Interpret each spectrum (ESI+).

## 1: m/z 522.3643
* 153.1272: 100 "C10H17O+"
* 171.1381: 64 "C10H19O2+"
* 135.1170: 45 "C10H15+"
* 211.1302: 36
* 381.2626: 33
* 357.1883: 24
* 129.0544: 15 "C6H9O3+"
* 154.1310: 15
* 85.0297: 13
* 172.1409: 8
* 111.1175: 8 "C8H15+"
* 187.0588: 7 "C8H11O5+"
* 189.1498: 6
* 169.0485: 6 "C8H9O4+"
Result: [M+NH4]+ of C26H48O9; a weak lead is Rha-C10-C10, CCCCCCCC(CC(=O)O)OC(=O)CC(CCCCCCC)OC1OC(C)C(O)C(O)C1O or something close to it. Class: Fatty Acyls. Elutes at 6.5 min.
Possible structures for C26H48O9 [M+NH4]+ (probability): Rha-C10-C10, CCCCCCCC(CC(=O)O)OC(=O)CC(CCCCCCC)OC1OC(C)C(O)C(O)C1O: 0.68 | CCCCCCCCC(OC(=O)CC(CCCCCCC)OC1OC(C)C(O)C(O)C1O)C(=O)O: 0.04 | none of these: 0.28

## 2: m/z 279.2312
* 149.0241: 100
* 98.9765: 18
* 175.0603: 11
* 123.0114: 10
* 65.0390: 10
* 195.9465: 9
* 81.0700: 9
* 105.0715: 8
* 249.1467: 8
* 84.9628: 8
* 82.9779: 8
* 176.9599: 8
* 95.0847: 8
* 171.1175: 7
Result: Ion formula probably C18H31O2+. Some main peaks are unassigned, so the spectrum may be mixed. Elutes at 6.6 min.

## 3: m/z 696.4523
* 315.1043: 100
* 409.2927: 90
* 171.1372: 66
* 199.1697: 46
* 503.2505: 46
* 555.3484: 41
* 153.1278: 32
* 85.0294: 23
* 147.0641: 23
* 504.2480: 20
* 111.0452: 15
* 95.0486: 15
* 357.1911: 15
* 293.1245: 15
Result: Ion formula probably C34H66NO13+. Elutes at 6.6 min.

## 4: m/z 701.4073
* 701.4106: 100 "C34H62NaO13+ (precursor)"
* 315.1060: 33
* 409.2934: 25
* 316.1091: 19 "C21H16O3+•"
* 503.2469: 15
* 555.3514: 11
* 135.0039: 8
* 211.1307: 7 "C10H20NaO3+"
* 504.2510: 7
* 410.2896: 7
* 129.0985: 6
* 370.0905: 5
* 312.9520: 5
* 247.9372: 5
Result: Ion formula probably C34H62NaO13+. Class: Fatty Acyls. Elutes at 6.7 min.
Possible structures for C34H62O13 [M+Na]+ (probability): CCCCCCCCC(CC(=O)O)OC(=O)CC(CCCCCCCC)OC1OC(C)C(O)C(O)C1OC1OC(C)C(O)C(O)C1O: 0.10 | CCCCCCCCCC(CC(=O)O)OC(=O)CC(CCCCCCC)OC1OC(C)C(O)C(O)C1OC1OC(C)C(O)C(O)C1O: 0.07 | CCCCCCCC(C)(CC(=O)O)OC(=O)CC(C)(CCCCCCC)OC1OC(C)C(O)C(O)C1OC1OC(C)C(O)C(O)C1O: 0.07 | CCCCCCCCCC(CC(=O)O)OC(=O)CC(CCCCCCC)OC1OC(C)C(O)C(OC2OC(C)C(O)C(O)C2O)C1O: 0.05 | none of these: 0.71

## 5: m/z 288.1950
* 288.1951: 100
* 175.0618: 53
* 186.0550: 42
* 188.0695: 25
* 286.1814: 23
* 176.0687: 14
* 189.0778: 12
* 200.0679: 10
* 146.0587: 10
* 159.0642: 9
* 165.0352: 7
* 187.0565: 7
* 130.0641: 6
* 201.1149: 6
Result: The ion is C18H26NO2+. This scan alone may not settle the call. Elutes at 6.7 min.

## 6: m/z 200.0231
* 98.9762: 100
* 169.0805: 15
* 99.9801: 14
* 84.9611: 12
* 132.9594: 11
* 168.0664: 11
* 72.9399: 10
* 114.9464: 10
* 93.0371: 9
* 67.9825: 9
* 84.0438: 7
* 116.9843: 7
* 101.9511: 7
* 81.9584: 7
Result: Likely inorganic or metal-containing ion. Elutes at 6.7 min.

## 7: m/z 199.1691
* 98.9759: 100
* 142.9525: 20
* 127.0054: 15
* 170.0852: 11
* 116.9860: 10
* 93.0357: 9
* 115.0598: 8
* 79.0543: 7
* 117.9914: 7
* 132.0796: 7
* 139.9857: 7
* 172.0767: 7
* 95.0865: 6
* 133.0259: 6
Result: Ion formula probably C12H23O2+. Some main peaks are unassigned, so the spectrum may be mixed. Elutes at 6.8 min.

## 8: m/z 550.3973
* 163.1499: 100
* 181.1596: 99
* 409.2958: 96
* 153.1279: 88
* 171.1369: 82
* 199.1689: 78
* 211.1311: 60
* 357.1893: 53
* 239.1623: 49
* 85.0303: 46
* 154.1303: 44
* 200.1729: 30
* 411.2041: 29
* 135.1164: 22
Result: Ion formula probably C28H56NO9+. Another ion of the same compound would help confirm this. Some main peaks are unassigned, so the spectrum may be mixed. Elutes at 7.2 min.

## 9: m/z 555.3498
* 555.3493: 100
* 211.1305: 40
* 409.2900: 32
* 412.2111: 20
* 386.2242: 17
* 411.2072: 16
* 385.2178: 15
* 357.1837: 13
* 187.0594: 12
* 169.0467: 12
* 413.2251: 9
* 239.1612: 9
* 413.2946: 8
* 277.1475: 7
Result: The ion is C28H52NaO9+. This scan alone may not settle the call. Elutes at 7.2 min.

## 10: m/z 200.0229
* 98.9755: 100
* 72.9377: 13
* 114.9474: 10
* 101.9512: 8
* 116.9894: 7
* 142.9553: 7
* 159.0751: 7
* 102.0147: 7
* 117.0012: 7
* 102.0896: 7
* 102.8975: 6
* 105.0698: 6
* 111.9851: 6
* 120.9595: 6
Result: Likely inorganic or metal-containing ion. Elutes at 7.3 min.

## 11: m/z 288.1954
* 175.0620: 100 "C10H9NO2+•"
* 288.1950: 99 "C18H26NO2+ (precursor)"
* 188.0702: 55 "C11H10NO2+"
* 186.0563: 54
* 286.1788: 40
* 176.0681: 32
* 187.0592: 17
* 189.0757: 14
* 146.0591: 13 "C9H8NO+"
* 147.0677: 12 "C9H9NO+•"
* 199.0687: 10
* 200.0679: 10
* 174.0564: 10
* 198.0403: 9
Result: The ion is C18H26NO2+. Class: Quinolines and derivatives. This scan alone may not settle the call. Elutes at 7.3 min.

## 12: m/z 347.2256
* 89.0059: 100 "C3H5OS+"
* 143.0168: 32 "C6H7O2S+"
* 133.0314: 25 "C5H9O2S+"
* 104.9998: 22 "C3H5O2S+"
* 115.0214: 17 "C5H7OS+"
* 73.0292: 15 "C3H5O2+"
* 91.0026: 11 "C2H3O4+"
* 144.0193: 10
* 132.9928: 8
* 265.1299: 7
* 98.9721: 7
* 161.0272: 6 "C6H9O3S+"
* 297.7480: 6
* 251.0010: 5
Result: [M+H]+ of C18H34O4S; a weak lead is 3-(3-dodecoxy-3-oxopropyl)sulfanylpropanoic acid, CCCCCCCCCCCCOC(=O)CCSCCC(=O)O or something close to it. Elutes at 7.4 min.
Possible structures for C18H34O4S [M+H]+ (probability): 3-(3-dodecoxy-3-oxopropyl)sulfanylpropanoic acid, CCCCCCCCCCCCOC(=O)CCSCCC(=O)O: 0.55 | none of these: 0.45

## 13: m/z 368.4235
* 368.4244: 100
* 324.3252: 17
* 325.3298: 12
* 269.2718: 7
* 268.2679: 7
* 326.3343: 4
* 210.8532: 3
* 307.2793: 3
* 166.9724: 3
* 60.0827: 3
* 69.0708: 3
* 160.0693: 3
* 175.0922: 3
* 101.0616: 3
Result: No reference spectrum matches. No formula scored well. Fragments with one fitting formula: 69.0708 C5H9+. Elutes at 8.0 min.

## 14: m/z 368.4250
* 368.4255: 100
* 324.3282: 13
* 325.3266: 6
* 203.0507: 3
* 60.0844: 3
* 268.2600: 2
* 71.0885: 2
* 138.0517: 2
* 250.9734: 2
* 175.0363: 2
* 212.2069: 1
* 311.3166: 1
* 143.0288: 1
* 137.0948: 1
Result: Ion formula probably C25H54N+. This spectrum alone may not be enough to confirm it. Elutes at 8.4 min.

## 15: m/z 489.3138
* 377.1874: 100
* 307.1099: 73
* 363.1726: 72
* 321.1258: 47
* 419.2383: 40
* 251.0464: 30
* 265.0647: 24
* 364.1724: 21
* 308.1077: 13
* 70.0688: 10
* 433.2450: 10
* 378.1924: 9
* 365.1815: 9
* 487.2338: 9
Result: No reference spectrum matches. Formula candidates: C28H45N2O3S+ (62% of fragment height). Elutes at 8.4 min.

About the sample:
Organism or sample type: Pseudomonas aeruginosa
Instrument: maXis
Study design: Example dataset for a feature-based molecular networking protocol for metabolite annotation, using LC-MS/MS data from Pseudomonas aeruginosa PA14.
Method: Bruker maXis LC-MS/MS
Strain: PA14
Study: MIMB Feature Based Molecular Networking for Metabolite Annotation Sample Data
